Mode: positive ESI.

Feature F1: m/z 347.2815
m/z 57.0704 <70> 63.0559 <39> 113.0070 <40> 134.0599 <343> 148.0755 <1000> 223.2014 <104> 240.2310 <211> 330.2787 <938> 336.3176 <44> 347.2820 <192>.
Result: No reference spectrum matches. No confident formula. Low-mass fragments fit 148.0755 C9H10NO+, 134.0599 C8H8NO+. RT 401 s.

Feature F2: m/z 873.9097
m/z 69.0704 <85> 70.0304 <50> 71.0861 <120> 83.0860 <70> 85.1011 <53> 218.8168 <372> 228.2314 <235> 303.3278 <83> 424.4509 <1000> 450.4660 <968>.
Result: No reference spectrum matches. No confident formula. Low-mass fragments fit 85.1011 C6H13+, 83.0860 C6H11+. RT 463 s.

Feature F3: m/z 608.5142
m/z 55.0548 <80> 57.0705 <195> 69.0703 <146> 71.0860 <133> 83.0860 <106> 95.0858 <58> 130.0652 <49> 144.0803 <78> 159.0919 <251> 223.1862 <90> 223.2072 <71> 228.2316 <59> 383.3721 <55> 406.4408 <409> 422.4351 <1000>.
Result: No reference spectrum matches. Ranked ion formulas (unconfirmed): C39H66N3O2+ (score 0.50, explains 64%). Low-mass fragments fit 159.0919 C10H11N2+, 95.0858 C7H11+, 83.0860 C6H11+, 71.0860 C5H11+, 69.0703 C5H9+. Commonly read as 159.0919 (tryptophan immonium), though other structures fit. RT 449 s.

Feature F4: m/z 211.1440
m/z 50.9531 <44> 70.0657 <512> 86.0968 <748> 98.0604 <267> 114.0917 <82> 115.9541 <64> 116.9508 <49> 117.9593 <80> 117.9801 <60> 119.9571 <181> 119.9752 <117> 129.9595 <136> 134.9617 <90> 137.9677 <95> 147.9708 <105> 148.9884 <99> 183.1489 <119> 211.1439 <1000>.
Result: Likely formula C11H18N2O2 ([M+H]+, ion C11H19N2O2+). Likely class: Carboxylic acids and derivatives. (p = 0.86). RT 490 s.
Fragment ions: 211.1439 C11H19N2O2+ (precursor); 183.1489 C10H19N2O+ (CO lost); 114.0917 C6H12NO+ (C5H7NO lost); 98.0604 C5H8NO+; 86.0968 C5H12N+; 70.0657 C4H8N+

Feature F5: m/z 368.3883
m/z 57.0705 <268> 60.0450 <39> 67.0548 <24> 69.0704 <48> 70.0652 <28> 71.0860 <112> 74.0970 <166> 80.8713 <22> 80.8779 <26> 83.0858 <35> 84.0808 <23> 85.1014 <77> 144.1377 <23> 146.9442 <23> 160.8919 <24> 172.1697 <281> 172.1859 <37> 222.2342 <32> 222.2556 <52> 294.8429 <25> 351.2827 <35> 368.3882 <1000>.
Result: Likely formula C24H49NO ([M+H]+, ion C24H50NO+). (p = 0.89). RT 400 s.
Fragment ions: 368.3882 C24H50NO+ (precursor); 172.1697 C10H22NO+; 144.1377 C8H18NO+; 85.1014 C6H13+; 84.0808 C5H10N+; 83.0858 C6H11+; 74.0970 C4H12N+; 71.0860 C5H11+; 70.0652 C4H8N+; 69.0704 C5H9+; 67.0548 C5H7+; 60.0450 C2H6NO+; 57.0705 C4H9+

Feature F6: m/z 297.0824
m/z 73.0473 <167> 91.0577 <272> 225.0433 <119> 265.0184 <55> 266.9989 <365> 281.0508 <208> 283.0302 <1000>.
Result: Likely iron adduct ion: FeC10H25O4S+. (p = 0.68). RT 541 s.

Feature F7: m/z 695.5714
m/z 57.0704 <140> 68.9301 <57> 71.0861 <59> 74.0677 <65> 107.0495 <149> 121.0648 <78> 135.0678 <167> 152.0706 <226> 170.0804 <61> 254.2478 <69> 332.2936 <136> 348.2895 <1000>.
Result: The ion at 348.2895 would be the monomer if this is a proton-bound dimer. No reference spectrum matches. No confident formula. Low-mass fragments fit 152.0706 C8H10NO2+, 121.0648 C8H9O+, 107.0495 C7H7O+, 57.0704 C4H9+. RT 469 s.

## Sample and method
Species: Pseudomonas donghuensis
Acquired on: Q Exactive HF
Sample: strain: SVBP6; genotype: wild type
Project: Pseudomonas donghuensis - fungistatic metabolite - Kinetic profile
